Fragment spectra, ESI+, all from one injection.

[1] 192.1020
106.065(0.07) "C7H8N+ (loss of C4H6O2)"
107.049(0.10) "C7H7O+ (loss of C4H7NO)"
107.073(0.08) "C7H9N+•"
108.080(0.21) "C7H10N+ (loss of C4H4O2)"
134.059(0.25) "C8H8NO+ (loss of C3H6O)"
135.044(0.10) "C8H7O2+ (loss of C3H7N)"
148.077(0.04) "C9H10NO+ (loss of C2H4O)"
149.083(0.21) "C9H11NO+•"
150.058(0.05)
150.093(0.48)
192.102(1.00) "C11H14NO2+ (precursor)"
Interpretation: The ion is C11H14NO2+. Class: Pyridines and derivatives. (p = 1.00). tR 2.8 min.

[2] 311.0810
92.050(0.20) "C6H6N+ (piece *c1ccc(N)cc1)"
93.054(0.02)
108.045(0.39) "C6H6NO+"
109.048(0.03)
110.059(0.04)
125.059(0.03)
127.050(0.04)
141.053(0.05)
154.061(0.11) "C6H8N3O2+ (piece *Nc1cc(OC)nc(OC)n1)"
155.069(0.08)
156.012(0.42) "C6H6NO2S+ (piece *S(=O)(=O)c1ccc(N)cc1)"
156.077(1.00) "C6H10N3O2+ (piece *Nc1cc(OC)nc(OC)n1)"
157.079(0.08)
173.059(0.09)
218.023(0.08) "C6H8N3O4S+ (piece *S(=O)(=O)Nc1cc(OC)nc(OC)n1)"
230.081(0.05)
245.104(0.11) "C12H13N4O2+ (loss of H2O2S)"
311.081(0.20) "C12H15N4O4S+ (precursor)"
Interpretation: Likely Sulfadimethoxine, COc1cc(NS(=O)(=O)c2ccc(N)cc2)nc(OC)n1 (C12H14N4O4S, [M+H]+). (p = 0.79). tR 4.4 min.
Candidates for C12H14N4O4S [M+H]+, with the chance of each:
  Sulfadimethoxine, COc1cc(NS(=O)(=O)c2ccc(N)cc2)nc(OC)n1 (0.79)
  sulphamoprine, COc1cc(OC)nc(NS(=O)(=O)c2ccc(N)cc2)n1 (0.09)
  Sulfadoxine, COc1ncnc(NS(=O)(=O)c2ccc(N)cc2)c1OC (0.05)
  something else (0.07)

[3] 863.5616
135.117(0.04) "C10H15+"
184.070(0.06)
265.252(0.13) "C18H33O+"
283.017(0.17) "C15H8O4P+"
339.290(0.05) "C21H39O3+"
504.346(0.04)
577.525(0.05)
601.521(0.29) "C39H69O4+"
602.521(0.19)
603.535(1.00) "C39H71O4+"
604.540(0.51) "C39H72O4+•"
605.544(0.18)
606.555(0.05)
675.622(0.04)
749.508(0.05)
808.586(0.06)
860.530(0.04)
861.533(0.07)
Interpretation: Likely formula C45H83O13P ([M+H]+, ion C45H84O13P+). (p = 0.80). tR 8.8 min.

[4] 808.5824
86.096(0.12) "C5H12N+"
146.982(0.71) "C2H5NaO4P+"
147.984(0.05)
164.994(0.05)
184.073(1.00)
206.019(0.05) "C4H10NNaO5P+"
551.496(0.05)
603.539(0.20) "C42H69NO+•"
604.536(0.07)
605.543(0.05)
623.500(0.08)
625.516(0.40)
626.525(0.23)
747.492(0.06)
749.511(0.47) "C41H75NaO8P+ (loss of C3H9N)"
750.515(0.29) "C41H76NaO8P+•"
806.559(0.10)
808.580(0.81) "C44H84NNaO8P+ (precursor)"
Interpretation: The ion is C44H84NNaO8P+. Class: Glycerophospholipids. This scan alone may not settle the call. (p = 0.91). tR 8.9 min.

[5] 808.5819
86.096(0.04) "C5H12N+"
146.982(0.44) "C2H5NaO4P+"
184.073(1.00)
185.074(0.04)
204.045(0.06)
313.278(0.05)
551.505(0.06) "C35H67O4+"
603.536(0.11) "C39H71O4+"
604.536(0.10)
623.502(0.05)
625.520(0.24) "C41H69O4+"
626.522(0.08)
627.527(0.04)
749.512(0.22) "C41H75NaO8P+ (loss of C3H9N)"
750.509(0.17)
751.516(0.06)
806.565(0.06)
808.582(0.44) "C44H84NNaO8P+ (precursor)"
Interpretation: The ion is C44H84NNaO8P+. Class: Glycerophospholipids. This scan alone may not settle the call. (p = 0.91). tR 9.4 min.

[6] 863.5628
109.100(0.03)
184.074(0.05)
265.254(0.08) "C18H33O+"
283.019(0.40)
284.022(0.05)
577.521(0.08) "C37H69O4+"
578.518(0.05)
600.509(0.03)
601.519(0.10) "C39H69O4+"
602.519(0.06)
603.535(1.00) "C39H71O4+"
604.538(0.50)
605.550(0.12) "C39H73O4+"
675.629(0.03)
808.579(0.04)
859.517(0.06)
860.534(0.11)
861.532(0.04)
Interpretation: Likely formula C45H83O13P ([M+H]+, ion C45H84O13P+). (p = 0.81). tR 9.4 min.

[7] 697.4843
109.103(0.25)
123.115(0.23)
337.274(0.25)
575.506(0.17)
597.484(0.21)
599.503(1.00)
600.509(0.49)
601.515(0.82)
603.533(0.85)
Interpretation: Best ion formula, uncertain: C39H70O8P+. This scan alone may not settle the call. tR 9.5 min.

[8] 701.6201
105.072(0.04)
131.084(0.03)
355.300(0.07) "C25H39O+"
356.300(0.04)
367.298(0.04) "C26H39O+"
384.326(1.00) "C26H42NO+"
385.330(0.26)
386.331(0.04)
401.353(0.47) "C26H45N2O+"
402.355(0.16)
601.527(0.05)
603.535(0.07) "C39H71O4+ (loss of C5H10N2)"
665.597(0.30) "C44H77N2O2+ (loss of 2 H2O)"
666.604(0.16) "C44H78N2O2+•"
698.468(0.07)
698.972(0.04)
699.472(0.09)
699.979(0.04)
Interpretation: Best ion formula, uncertain: C44H81N2O4+. Class: Fatty Acyls. (p = 0.67). tR 9.6 min.
Candidates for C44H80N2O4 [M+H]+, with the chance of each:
  CCCCCCC(O)CCCCCCCCCCC(=O)NCc1cccc(CNC(=O)CCCCCCCCCCC(O)CCCCCC)c1 (0.28)
  CCCCCCC(O)CCCCCCCCCCC(=O)NCc1ccc(CNC(=O)CCCCCCCCCCC(O)CCCCCC)cc1 (0.17)
  CCCCCCCC(O)CCCCCCCCCC(=O)NCc1cccc(CNC(=O)CCCCCCCCCC(O)CCCCCCC)c1 (0.03)
  something else (0.52)

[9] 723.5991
239.238(0.01)
282.279(0.01) "C18H36NO+"
313.277(0.02) "C22H35N+•"
551.503(0.16)
552.504(0.06)
578.523(0.01)
579.537(0.11) "C37H71O4+"
580.534(0.05) "C39H68N2O+•"
581.538(0.02)
603.527(0.02) "C41H67N2O+"
623.519(0.02)
625.509(0.02)
723.601(1.00) "C44H80N2NaO4+ (precursor)"
Interpretation: Best ion formula, uncertain: C44H80N2NaO4+. This ion alone may not settle the call. (p = 0.53). tR 9.6 min.

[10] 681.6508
100.113(0.04) "C6H14N+"
364.358(0.23) "C24H46NO+"
365.352(0.03)
381.304(0.03)
381.384(1.00) "C24H49N2O+"
382.385(0.27)
645.631(0.85) "C42H81N2O2+ (loss of 2 H2O)"
646.634(0.39)
647.638(0.08)
663.638(0.09) "C42H83N2O3+ (loss of H2O)"
664.648(0.04)
681.647(0.04) "C42H85N2O4+ (precursor)"
Interpretation: [M+H]+ of C42H84N2O4; a weak lead is CCCCCCC(O)CCCCCCCCCCC(=O)NCCCCCCNC(=O)CCCCCCCCCCC(O)CCCCCC or something close to it. Class: Fatty Acyls. (p = 0.51). tR 9.7 min.
Candidates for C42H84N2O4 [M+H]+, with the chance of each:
  CCCCCCC(O)CCCCCCCCCCC(=O)NCCCCCCNC(=O)CCCCCCCCCCC(O)CCCCCC (0.51)
  CCCCCCCCC(O)CCCCCCCCC(=O)NCCCCCCNC(=O)CCCCCCCCC(O)CCCCCCCC (0.04)
  something else (0.45)

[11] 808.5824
86.098(0.04)
146.982(0.93) "C2H5NaO4P+"
164.991(0.07)
184.074(0.45)
265.249(0.03)
467.253(0.08) "C23H41NaO6P+"
603.539(0.19) "C42H69NO+•"
604.537(0.09)
605.556(0.05)
625.517(0.51)
626.523(0.26) "C35H74NNaO4P+"
627.529(0.08)
628.540(0.04)
749.508(0.54) "C41H75NaO8P+ (loss of C3H9N)"
750.513(0.25)
751.522(0.15)
752.526(0.05)
808.582(1.00) "C44H84NNaO8P+ (precursor)"
Interpretation: Likely formula C44H84NO8P ([M+Na]+, ion C44H84NNaO8P+). Class: Glycerophospholipids. (p = 0.70). tR 10.0 min.

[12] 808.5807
86.097(0.07) "C5H12N+"
87.046(0.04)
146.982(0.78) "C2H5NaO4P+"
164.991(0.04)
184.072(0.22)
265.252(0.06) "C18H33O+"
504.349(0.04)
603.535(0.24)
604.546(0.12)
605.552(0.06) "C39H73O4+"
625.519(0.30)
626.521(0.17)
627.529(0.09)
749.509(0.44) "C41H75NaO8P+ (loss of C3H9N)"
750.510(0.26)
751.514(0.11)
808.584(1.00) "C44H84NNaO8P+ (precursor)"
Interpretation: Likely formula C44H84NO8P ([M+Na]+, ion C44H84NNaO8P+). Class: Glycerophospholipids. (p = 0.71). tR 10.5 min.

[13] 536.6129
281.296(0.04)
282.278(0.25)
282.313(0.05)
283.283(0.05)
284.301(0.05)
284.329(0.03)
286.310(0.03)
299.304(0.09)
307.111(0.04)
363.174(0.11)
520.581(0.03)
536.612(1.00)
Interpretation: Best ion formula, uncertain: C37H78N+. tR 10.6 min.

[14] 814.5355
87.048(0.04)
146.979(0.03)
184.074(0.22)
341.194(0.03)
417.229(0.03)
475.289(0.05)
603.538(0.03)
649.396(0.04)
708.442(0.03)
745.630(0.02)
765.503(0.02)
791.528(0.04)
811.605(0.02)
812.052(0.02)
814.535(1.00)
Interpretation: The ion is C45H78NNaO8P+. This ion alone may not settle the call. tR 10.6 min.

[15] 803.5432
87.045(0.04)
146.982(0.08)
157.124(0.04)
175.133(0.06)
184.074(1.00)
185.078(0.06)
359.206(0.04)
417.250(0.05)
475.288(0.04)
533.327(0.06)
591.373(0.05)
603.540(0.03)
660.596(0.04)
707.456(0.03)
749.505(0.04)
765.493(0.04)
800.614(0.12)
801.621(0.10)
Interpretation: Best ion formula, uncertain: C44H78NNaO8P+. The selected precursor is its M+1 isotope peak. (p = 0.72). tR 10.6 min.

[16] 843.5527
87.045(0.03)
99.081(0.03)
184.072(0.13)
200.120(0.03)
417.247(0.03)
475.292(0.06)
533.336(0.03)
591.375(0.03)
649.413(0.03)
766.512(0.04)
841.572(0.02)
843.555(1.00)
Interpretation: No confident match or formula. tR 10.8 min.

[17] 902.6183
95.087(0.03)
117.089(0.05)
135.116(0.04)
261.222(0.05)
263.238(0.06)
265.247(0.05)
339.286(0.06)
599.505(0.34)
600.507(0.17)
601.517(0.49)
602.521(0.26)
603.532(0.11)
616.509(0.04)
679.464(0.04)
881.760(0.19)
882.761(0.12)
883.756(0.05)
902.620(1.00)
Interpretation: No annotation. tR 11.0 min.

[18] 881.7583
95.086(0.04) "C7H11+"
108.085(0.06)
117.092(0.06) "C6H13O2+"
157.123(0.06) "C9H17O2+"
233.174(0.05)
261.223(0.06) "C18H29O+"
265.254(0.06)
339.289(0.05) "C21H39O3+"
525.467(0.05) "C36H61O2+"
543.479(0.07) "C36H63O3+"
597.492(0.07)
599.504(0.38) "C39H67O4+"
600.508(0.19)
601.514(0.11)
603.541(0.06)
863.745(0.04)
879.741(0.13)
881.759(1.00) "C57H101O6+ (precursor)"
Interpretation: Likely formula C57H100O6 ([M+H]+, ion C57H101O6+). (p = 0.79). tR 11.1 min.

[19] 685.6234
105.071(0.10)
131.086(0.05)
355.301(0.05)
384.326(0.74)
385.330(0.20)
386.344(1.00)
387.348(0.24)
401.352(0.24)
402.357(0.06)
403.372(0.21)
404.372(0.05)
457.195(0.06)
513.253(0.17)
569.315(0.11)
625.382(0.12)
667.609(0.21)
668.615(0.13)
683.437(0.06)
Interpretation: Ranked ion formulas (unconfirmed): C44H81N2O3+ (36% of fragment height). tR 11.1 min.

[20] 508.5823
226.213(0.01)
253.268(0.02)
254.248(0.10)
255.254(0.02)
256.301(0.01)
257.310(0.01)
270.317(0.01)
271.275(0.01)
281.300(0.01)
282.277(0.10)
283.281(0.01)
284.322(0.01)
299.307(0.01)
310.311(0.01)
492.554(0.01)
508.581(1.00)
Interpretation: Best ion formula, uncertain: C35H74N+. This scan alone may not settle the call. tR 11.2 min.

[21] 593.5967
282.281(0.03)
309.329(0.18)
310.260(0.05)
310.311(1.00) "C20H40NO+"
311.314(0.17)
327.337(0.39) "C20H43N2O+"
328.340(0.08)
338.345(0.05)
593.600(0.09) "C38H77N2O2+ (precursor)"
Interpretation: Likely CCCCCCCCCCCCCCCCCC(=O)NCCNC(=O)CCCCCCCCCCCCCCCCC or a close isomer (C38H76N2O2, [M+H]+). Class: Fatty Acyls. (p = 0.75). tR 11.8 min.
Candidates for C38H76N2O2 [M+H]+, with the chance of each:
  CCCCCCCCCCCCCCCCCC(=O)NCCNC(=O)CCCCCCCCCCCCCCCCC (0.75)
  something else (0.25)

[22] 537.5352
254.248(0.01)
281.296(0.14) "C18H37N2+"
282.279(1.00) "C18H36NO+"
283.282(0.20)
284.285(0.02)
299.306(0.23) "C18H39N2O+"
300.309(0.04)
310.308(0.02)
535.328(0.01)
537.536(0.03) "C34H69N2O2+ (precursor)"
Interpretation: [M+H]+ of C34H68N2O2; a weak lead is N-[2-(hexadecanoylamino)ethyl]hexadecanamide, CCCCCCCCCCCCCCCC(=O)NCCNC(=O)CCCCCCCCCCCCCCC or something close to it. Class: Fatty Acyls. (p = 0.68). tR 12.0 min.
Candidates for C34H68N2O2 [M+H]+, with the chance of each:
  N-[2-(hexadecanoylamino)ethyl]hexadecanamide, CCCCCCCCCCCCCCCC(=O)NCCNC(=O)CCCCCCCCCCCCCCC (0.68)
  something else (0.32)

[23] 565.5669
281.296(0.17) "C18H37N2+"
282.279(0.92) "C18H36NO+"
283.281(0.20)
284.289(0.02)
299.306(0.23) "C18H39N2O+"
300.307(0.06)
301.314(0.01)
309.326(0.15) "C20H41N2+"
310.253(0.02)
310.311(1.00) "C20H40NO+"
311.314(0.23)
312.313(0.02)
327.338(0.26) "C20H43N2O+"
328.340(0.08)
329.344(0.01)
563.405(0.01)
565.572(0.09) "C36H73N2O2+ (precursor)"
Interpretation: Likely N-[2-(hexadecanoylamino)ethyl]octadecanamide, CCCCCCCCCCCCCCCCCC(=O)NCCNC(=O)CCCCCCCCCCCCCCC or a close isomer (C36H72N2O2, [M+H]+). Class: Fatty Acyls. (p = 0.73). tR 13.0 min.
Candidates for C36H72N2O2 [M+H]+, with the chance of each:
  N-[2-(hexadecanoylamino)ethyl]octadecanamide, CCCCCCCCCCCCCCCCCC(=O)NCCNC(=O)CCCCCCCCCCCCCCC (0.73)
  something else (0.27)

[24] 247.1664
83.061(0.05) "C4H7N2+"
107.062(0.08)
124.086(1.00) "C6H10N3+"
125.090(0.06)
148.087(0.30) "C8H10N3+ (loss of C4H9N3)"
149.087(0.04)
165.114(0.10) "C8H13N4+ (loss of C4H6N2)"
189.113(0.05) "C10H13N4+ (loss of C2H6N2)"
Interpretation: Best ion formula, uncertain: C12H19N6+. (p = 0.74). tR 13.2 min.

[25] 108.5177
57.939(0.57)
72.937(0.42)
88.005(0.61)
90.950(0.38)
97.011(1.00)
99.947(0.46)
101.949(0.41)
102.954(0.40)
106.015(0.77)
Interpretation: Likely inorganic or metal-containing ion. This scan alone may not settle the call. (p = 0.78). tR 13.2 min.

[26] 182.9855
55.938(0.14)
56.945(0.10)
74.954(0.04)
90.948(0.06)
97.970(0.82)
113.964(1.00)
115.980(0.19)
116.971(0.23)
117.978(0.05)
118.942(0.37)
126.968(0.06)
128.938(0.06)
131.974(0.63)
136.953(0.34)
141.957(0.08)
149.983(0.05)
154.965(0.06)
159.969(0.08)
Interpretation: Likely inorganic or metal-containing ion. (p = 0.80). tR 13.5 min.

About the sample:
Mass spectrometer: maXis
Sample metadata: method: C18 RP-UHPLC, positive mode, maXis Impact; run type: blank
Dataset: GFOP - Food - Plate11 grain nut
